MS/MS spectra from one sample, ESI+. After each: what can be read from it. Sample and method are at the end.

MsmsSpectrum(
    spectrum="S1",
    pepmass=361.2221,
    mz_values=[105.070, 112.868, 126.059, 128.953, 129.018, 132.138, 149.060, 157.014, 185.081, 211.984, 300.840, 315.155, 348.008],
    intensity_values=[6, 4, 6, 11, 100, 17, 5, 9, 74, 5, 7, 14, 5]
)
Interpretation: [M+H]+ of C18H32O7, probably Tributyl citrate, CCCCOC(=O)CC(O)(CC(=O)OCCCC)C(=O)OCCCC. Class: Carboxylic acids and derivatives. Eluted at 16.7 min.
Peak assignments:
  185.081 C9H13O4+ (loss of C9H20O3)
  157.014 C6H5O5+
  149.060 C9H9O2+
  129.018 C5H5O4+
  105.070 C8H9+
Candidates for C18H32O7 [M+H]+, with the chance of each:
  Tributyl citrate, CCCCOC(=O)CC(O)(CC(=O)OCCCC)C(=O)OCCCC, p=78%
  tris(2-methylpropyl) 2-hydroxypropane-1,2,3-tricarboxylate, CC(C)COC(=O)CC(O)(CC(=O)OCC(C)C)C(=O)OCC(C)C, p=5%
  none of these, p=17%

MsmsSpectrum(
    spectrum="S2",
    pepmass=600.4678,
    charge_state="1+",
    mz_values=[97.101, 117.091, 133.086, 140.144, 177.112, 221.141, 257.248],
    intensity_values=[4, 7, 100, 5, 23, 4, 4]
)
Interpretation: Likely Polidocanol, CCCCCCCCCCCCOCCOCCOCCOCCOCCOCCOCCOCCOCCO or a close isomer (C30H62O10, [M+NH4]+). Class: Organooxygen compounds. Eluted at 17.6 min.
Peak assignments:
  177.112 C8H17O4+
  133.086 C6H13O3+
  117.091 C6H13O2+
Candidates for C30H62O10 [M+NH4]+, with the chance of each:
  Polidocanol, CCCCCCCCCCCCOCCOCCOCCOCCOCCOCCOCCOCCOCCO, p=89%
  none of these, p=11%

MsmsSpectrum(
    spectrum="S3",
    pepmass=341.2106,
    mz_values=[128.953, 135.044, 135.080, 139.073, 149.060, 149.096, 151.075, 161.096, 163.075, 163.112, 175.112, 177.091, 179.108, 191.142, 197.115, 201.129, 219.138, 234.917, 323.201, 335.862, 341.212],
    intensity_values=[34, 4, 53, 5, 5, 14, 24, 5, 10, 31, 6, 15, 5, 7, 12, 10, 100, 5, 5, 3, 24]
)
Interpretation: C22H29O3+; most likely C22H28O3 as [M+H]+. No structure assigned. Eluted at 18.2 min.
Peak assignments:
  341.212 precursor
  323.201 C22H27O2+ (loss of H2O)
  219.138 C14H19O2+ (loss of C8H10O)
  177.091 C11H13O2+ (loss of C11H16O)
  175.112 C12H15O+ (loss of C10H14O2)
  163.112 C11H15O+ (loss of C11H14O2)
  163.075 C10H11O2+ (loss of C12H18O)
  161.096 C11H13O+ (loss of C11H16O2)
  151.075 C9H11O2+ (loss of C13H18O)
  149.096 C10H13O+ (loss of C12H16O2)
  149.060 C9H9O2+ (loss of C13H20O)
  135.080 C9H11O+
  135.044 C8H7O2+

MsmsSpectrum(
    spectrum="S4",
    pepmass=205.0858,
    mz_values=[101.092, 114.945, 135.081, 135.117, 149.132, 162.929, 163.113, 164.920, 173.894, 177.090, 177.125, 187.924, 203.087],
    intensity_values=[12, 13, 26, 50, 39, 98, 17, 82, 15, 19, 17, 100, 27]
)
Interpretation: Tentative composition C12H13O3+. The call may need more than this one scan. Eluted at 18.2 min.

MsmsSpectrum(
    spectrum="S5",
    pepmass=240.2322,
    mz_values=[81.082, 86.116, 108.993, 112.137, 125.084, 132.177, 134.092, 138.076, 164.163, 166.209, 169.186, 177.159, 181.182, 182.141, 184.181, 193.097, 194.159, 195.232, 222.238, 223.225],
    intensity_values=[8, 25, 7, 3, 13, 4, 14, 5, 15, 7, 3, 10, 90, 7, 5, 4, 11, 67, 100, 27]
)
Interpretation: Tentative composition C15H30NO+. Much of the strong signal is not assigned to this ion. Eluted at 18.3 min.

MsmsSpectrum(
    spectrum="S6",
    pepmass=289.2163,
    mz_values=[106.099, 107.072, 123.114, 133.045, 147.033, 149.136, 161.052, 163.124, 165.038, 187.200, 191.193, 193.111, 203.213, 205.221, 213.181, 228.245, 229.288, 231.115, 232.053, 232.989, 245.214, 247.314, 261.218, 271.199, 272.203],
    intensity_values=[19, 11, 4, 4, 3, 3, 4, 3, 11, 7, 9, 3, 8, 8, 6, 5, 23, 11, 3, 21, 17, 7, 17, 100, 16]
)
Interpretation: Ion formula C19H29O2+; adduct and structure open. This scan alone may not settle the call. Much of the strong signal is not assigned to this ion. Eluted at 18.4 min.

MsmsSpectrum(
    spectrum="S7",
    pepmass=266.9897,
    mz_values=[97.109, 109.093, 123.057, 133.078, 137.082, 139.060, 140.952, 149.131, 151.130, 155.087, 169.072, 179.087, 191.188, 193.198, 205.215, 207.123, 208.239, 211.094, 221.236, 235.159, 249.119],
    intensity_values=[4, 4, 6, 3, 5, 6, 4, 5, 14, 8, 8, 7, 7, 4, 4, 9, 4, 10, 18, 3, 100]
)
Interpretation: Likely inorganic or metal-containing ion. This scan alone may not settle the call. Eluted at 18.4 min.

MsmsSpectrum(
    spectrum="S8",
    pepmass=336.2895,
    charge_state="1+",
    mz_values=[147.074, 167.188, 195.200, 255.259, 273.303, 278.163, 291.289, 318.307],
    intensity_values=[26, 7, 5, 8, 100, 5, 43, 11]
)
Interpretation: Tentative composition C21H38NO2+. Much of the strong signal is not assigned to this ion. Eluted at 18.5 min.

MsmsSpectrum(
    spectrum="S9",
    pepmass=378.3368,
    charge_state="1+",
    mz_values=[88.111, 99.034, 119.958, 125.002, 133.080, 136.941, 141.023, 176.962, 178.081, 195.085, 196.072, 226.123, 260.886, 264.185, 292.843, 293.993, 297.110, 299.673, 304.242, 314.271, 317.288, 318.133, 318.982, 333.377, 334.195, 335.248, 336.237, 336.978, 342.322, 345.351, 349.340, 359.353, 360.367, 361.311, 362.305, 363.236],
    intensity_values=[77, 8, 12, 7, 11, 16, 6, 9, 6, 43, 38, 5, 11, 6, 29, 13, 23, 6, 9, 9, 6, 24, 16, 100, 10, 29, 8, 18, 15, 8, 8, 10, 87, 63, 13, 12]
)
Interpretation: Tentative composition C24H44NO2+. Much of the strong signal is not assigned to this ion. Eluted at 18.5 min.

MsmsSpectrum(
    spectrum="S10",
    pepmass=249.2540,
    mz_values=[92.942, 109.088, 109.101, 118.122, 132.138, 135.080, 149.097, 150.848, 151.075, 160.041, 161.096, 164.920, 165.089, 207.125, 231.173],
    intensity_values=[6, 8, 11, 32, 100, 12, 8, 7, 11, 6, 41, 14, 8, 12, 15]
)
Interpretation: By mass alone: 132.138 C7H18NO+, 118.122 C6H16NO+. No confident formula. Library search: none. Eluted at 18.8 min.

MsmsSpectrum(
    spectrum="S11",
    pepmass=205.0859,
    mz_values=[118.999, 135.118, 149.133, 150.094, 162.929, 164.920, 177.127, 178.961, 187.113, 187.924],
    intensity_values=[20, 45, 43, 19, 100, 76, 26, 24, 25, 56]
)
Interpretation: Likely inorganic or metal-containing ion. Eluted at 19.3 min.

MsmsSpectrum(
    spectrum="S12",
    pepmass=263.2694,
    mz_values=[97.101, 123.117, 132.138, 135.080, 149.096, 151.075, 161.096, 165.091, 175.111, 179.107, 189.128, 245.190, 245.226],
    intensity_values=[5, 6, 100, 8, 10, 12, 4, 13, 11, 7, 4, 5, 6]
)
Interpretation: Possibly a dimer of the ion at 132.138. By mass alone: 132.138 C7H18NO+. No confident formula. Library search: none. Eluted at 20.2 min.

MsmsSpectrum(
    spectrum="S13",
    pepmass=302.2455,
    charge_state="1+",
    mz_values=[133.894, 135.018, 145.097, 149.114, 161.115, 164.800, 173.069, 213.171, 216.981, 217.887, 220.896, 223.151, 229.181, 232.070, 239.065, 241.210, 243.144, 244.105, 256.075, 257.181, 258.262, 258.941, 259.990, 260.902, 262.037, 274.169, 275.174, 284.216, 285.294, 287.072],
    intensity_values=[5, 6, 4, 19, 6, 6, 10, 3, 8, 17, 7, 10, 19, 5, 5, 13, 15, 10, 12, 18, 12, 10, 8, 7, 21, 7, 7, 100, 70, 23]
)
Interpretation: Tentative composition C18H33NNaO+. Another ion of the same compound would help confirm this. Much of the strong signal is not assigned to this ion. Eluted at 21.9 min.

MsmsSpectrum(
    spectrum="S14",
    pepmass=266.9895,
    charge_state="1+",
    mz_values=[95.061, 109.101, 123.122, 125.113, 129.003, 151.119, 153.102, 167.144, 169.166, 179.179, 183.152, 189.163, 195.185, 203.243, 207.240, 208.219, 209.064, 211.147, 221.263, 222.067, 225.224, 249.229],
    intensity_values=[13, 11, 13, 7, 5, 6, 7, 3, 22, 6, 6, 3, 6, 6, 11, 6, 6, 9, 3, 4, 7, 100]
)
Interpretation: Likely inorganic or metal-containing ion. This scan alone may not settle the call. Eluted at 22.0 min.

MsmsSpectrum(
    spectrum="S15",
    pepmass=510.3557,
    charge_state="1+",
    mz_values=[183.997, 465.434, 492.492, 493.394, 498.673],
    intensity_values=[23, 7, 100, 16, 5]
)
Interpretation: Tentative composition C25H53NO7P+. Much of the strong signal is not assigned to this ion. Eluted at 22.7 min.

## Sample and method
Source: Homo sapiens
Instrument: LTQ Orbitrap Velos
Study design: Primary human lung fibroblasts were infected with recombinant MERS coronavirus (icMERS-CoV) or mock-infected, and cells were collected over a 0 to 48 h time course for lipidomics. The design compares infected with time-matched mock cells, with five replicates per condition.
Sample: method: lipidomics LC-MS/MS, positive mode, HSS T3, LTQ Orbitrap Velos; treatment: mock infection (no virus); material: primary lung fibroblasts; time: 24 h
Data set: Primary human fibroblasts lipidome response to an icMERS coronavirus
